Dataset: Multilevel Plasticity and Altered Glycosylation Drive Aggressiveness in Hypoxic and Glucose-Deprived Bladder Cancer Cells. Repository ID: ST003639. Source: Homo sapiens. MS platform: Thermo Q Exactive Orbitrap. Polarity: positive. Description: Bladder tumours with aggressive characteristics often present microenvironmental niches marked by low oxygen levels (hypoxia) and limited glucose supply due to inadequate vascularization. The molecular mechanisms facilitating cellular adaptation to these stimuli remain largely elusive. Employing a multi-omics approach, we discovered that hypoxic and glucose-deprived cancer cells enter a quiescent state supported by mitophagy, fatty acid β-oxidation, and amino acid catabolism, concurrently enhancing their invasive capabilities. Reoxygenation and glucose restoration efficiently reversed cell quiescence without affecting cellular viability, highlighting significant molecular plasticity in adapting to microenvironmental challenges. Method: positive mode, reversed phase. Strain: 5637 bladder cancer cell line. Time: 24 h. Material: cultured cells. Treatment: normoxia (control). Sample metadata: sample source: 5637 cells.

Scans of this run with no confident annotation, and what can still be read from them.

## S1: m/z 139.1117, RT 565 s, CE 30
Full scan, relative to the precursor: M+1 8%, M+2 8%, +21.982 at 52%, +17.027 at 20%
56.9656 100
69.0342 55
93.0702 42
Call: Ion formula C9H15O+; adduct and structure open.

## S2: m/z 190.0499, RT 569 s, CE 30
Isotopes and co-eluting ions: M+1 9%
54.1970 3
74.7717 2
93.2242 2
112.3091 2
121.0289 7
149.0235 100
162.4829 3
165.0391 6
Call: Tentative composition C10H8NO3+. Confidence 0.88.
Peak formulas, by exact mass: 149.0235 C8H5O3+ loss of C2H3N; 121.0289 C7H5O2+ loss of C3H3NO

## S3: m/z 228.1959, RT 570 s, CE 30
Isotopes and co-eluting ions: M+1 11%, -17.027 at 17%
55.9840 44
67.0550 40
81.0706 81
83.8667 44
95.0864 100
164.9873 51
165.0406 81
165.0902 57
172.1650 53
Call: Ion formula C13H26NO2+; adduct and structure open. Some main peaks are unassigned, so the spectrum may be mixed.

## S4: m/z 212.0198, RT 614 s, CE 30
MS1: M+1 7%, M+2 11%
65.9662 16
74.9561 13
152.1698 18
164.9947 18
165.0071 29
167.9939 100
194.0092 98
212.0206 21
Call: C9H10NOS2+; most likely C9H9NOS2 as [M+H]+. No structure assigned. A better scan would help confirm this. Confidence 0.89.
Chance of each structure for C9H9NOS2 [M+H]+: 2-(1,3-benzothiazol-2-ylsulfanyl)ethanol, OCCSc1nc2ccccc2s1, p=0.37; 1-(1,3-benzothiazol-2-ylsulfanyl)ethanol, CC(O)Sc1nc2ccccc2s1, p=0.06; 3-(1-hydroxyethyl)-1,3-benzothiazole-2-thione, CC(O)n1c(=S)sc2ccccc21, p=0.03; not listed, p=0.54
Peak formulas, by exact mass: 212.0206 C9H10NOS2+ (precursor); 194.0092 C9H8NS2+ loss of H2O; 167.9939 C7H6NS2+ loss of C2H4O

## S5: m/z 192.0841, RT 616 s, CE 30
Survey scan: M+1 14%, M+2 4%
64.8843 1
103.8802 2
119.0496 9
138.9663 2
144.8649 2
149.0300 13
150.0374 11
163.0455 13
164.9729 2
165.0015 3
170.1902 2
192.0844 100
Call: Tentative composition C11H14NS+. This spectrum alone may not be enough to confirm it. Confidence 0.84.
Peak formulas, by exact mass: 192.0844 C11H14NS+ (precursor); 163.0455 C9H9NS+•; 150.0374 C8H8NS+ loss of C3H6; 149.0300 C8H7NS+•

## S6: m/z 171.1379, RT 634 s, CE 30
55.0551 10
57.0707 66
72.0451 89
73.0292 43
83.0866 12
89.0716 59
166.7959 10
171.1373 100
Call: C10H19O2+; most likely C10H18O2 as [M+H]+. No structure assigned. The spectrum may be mixed.

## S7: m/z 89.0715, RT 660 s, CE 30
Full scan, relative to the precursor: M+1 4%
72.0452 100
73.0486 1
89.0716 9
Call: C3H9N2O+; most likely C3H8N2O as [M+H]+. No structure assigned. Confidence 0.78.
Chance of each structure for C3H8N2O [M+H]+: 1,1-Dimethylurea, CN(C)C(N)=O, p=0.07; beta-alaninamide, NCCC(N)=O, p=0.07; not listed, p=0.86
Peak formulas, by exact mass: 89.0716 C3H9N2O+ (precursor); 72.0452 C3H6NO+ loss of NH3

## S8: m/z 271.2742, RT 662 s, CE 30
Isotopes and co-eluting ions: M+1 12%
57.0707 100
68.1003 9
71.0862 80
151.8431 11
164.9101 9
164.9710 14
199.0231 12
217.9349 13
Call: Ion formula C16H35N2O+; adduct and structure open. A better scan would help confirm this. Confidence 0.94.
Peak formulas, by exact mass: 71.0862 C5H11+; 57.0707 C4H9+

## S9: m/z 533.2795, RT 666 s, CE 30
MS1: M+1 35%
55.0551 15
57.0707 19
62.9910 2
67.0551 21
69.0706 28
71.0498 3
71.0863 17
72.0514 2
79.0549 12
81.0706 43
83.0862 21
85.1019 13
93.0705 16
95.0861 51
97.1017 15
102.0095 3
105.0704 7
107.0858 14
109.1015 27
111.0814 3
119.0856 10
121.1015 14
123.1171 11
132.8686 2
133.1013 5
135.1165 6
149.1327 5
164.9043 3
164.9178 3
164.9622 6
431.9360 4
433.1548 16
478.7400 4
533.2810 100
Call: Low-mass fragments fit 149.1327 C11H17+, 133.1013 C10H13+, 123.1171 C9H15+, 121.1015 C9H13+, 119.0856 C9H11+, 111.0814 C7H11O+, 109.1015 C8H13+, 107.0858 C8H11+, 105.0704 C8H9+, 97.1017 C7H13+, 95.0861 C7H11+, 93.0705 C7H9+, 85.1019 C6H13+, 83.0862 C6H11+, 81.0706 C6H9+, 79.0549 C6H7+, 71.0863 C5H11+, 71.0498 C4H7O+, 69.0706 C5H9+, 67.0551 C5H7+, 57.0707 C4H9+, 55.0551 C4H7+. Formula candidates: C35H37N2O3+, score 0.49. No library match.

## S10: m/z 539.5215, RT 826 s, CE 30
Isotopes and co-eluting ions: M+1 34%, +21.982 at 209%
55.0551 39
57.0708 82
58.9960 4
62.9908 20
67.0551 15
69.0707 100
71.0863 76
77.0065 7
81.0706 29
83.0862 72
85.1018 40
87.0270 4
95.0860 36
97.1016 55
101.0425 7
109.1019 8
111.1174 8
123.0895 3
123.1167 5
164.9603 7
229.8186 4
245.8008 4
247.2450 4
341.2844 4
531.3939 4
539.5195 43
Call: Low-mass fragments fit 111.1174 C8H15+, 109.1019 C8H13+, 97.1016 C7H13+, 95.0860 C7H11+, 85.1018 C6H13+, 83.0862 C6H11+, 81.0706 C6H9+, 71.0863 C5H11+, 69.0707 C5H9+, 67.0551 C5H7+. No confident formula. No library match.

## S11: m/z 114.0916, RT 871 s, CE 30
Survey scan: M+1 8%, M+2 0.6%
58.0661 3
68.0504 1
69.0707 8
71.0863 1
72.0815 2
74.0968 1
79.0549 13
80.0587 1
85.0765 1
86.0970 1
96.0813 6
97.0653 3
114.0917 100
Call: [M+H]+ of C6H11NO, probably Caprolactam, OC1=NCCCCC1. Confidence 0.72.
Chance of each structure for C6H11NO [M+H]+: Caprolactam, OC1=NCCCCC1, p=0.72; not listed, p=0.28
Peak formulas, by exact mass: 114.0917 C6H12NO+ (precursor); 97.0653 C6H9O+ loss of NH3; 96.0813 C6H10N+ loss of H2O; 86.0970 C5H12N+ loss of CO; 79.0549 C6H7+ loss of H2O + NH3; 72.0815 C4H10N+ loss of C2H2O; 71.0863 C5H11+ loss of HNCO; 69.0707 C5H9+ loss of CH3NO; 68.0504 C4H6N+ loss of C2H6O; 58.0661 C3H8N+ loss of C3H4O

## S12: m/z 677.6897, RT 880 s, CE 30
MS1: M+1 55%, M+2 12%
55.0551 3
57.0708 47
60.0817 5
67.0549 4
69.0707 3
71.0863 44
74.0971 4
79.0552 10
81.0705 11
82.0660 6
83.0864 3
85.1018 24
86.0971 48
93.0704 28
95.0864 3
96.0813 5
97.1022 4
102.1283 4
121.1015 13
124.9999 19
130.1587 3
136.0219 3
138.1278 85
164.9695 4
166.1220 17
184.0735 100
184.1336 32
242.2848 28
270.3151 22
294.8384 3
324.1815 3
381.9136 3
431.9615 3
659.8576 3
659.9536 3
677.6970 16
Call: Low-mass fragments fit 138.1278 C9H16N+, 121.1015 C9H13+, 96.0813 C6H10N+, 93.0704 C7H9+, 86.0971 C5H12N+, 85.1018 C6H13+, 82.0660 C5H8N+, 81.0705 C6H9+, 79.0552 C6H7+, 71.0863 C5H11+, 57.0708 C4H9+. No confident formula. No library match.

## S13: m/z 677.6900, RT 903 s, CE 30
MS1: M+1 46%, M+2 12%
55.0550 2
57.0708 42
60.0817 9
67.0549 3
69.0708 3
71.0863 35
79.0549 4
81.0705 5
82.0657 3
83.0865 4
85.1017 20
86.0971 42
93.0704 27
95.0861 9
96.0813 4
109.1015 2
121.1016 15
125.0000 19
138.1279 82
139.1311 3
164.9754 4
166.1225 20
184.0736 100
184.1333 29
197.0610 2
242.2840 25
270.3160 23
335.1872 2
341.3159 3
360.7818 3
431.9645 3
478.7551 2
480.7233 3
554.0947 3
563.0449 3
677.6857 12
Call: Low-mass fragments fit 138.1279 C9H16N+, 121.1016 C9H13+, 95.0861 C7H11+, 93.0704 C7H9+, 86.0971 C5H12N+, 85.1017 C6H13+, 81.0705 C6H9+, 71.0863 C5H11+. No confident formula. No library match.

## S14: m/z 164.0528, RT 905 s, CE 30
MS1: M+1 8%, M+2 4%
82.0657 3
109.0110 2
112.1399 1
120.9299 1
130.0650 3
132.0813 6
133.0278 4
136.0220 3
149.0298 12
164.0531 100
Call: C9H10NS+; most likely C9H9NS as [M+H]+. No structure assigned. Confidence 0.83.
Chance of each structure for C9H9NS [M+H]+: 2-ethyl-1,3-benzothiazole, CCc1nc2ccccc2s1, p=0.43; not listed, p=0.57
Peak formulas, by exact mass: 164.0531 C9H10NS+ (precursor); 149.0298 C8H7NS+•; 136.0220 C7H6NS+ loss of C2H4; 132.0813 C9H10N+ loss of S; 130.0650 C9H8N+ loss of H2S; 109.0110 C6H5S+ loss of C3H5N; 82.0657 C5H8N+ loss of C4H2S

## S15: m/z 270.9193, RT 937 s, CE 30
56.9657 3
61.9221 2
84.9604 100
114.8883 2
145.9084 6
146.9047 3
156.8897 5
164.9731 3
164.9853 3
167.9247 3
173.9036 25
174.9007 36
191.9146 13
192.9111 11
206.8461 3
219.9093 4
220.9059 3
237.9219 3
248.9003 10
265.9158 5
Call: Likely inorganic or metal-containing ion. Confidence 0.80.
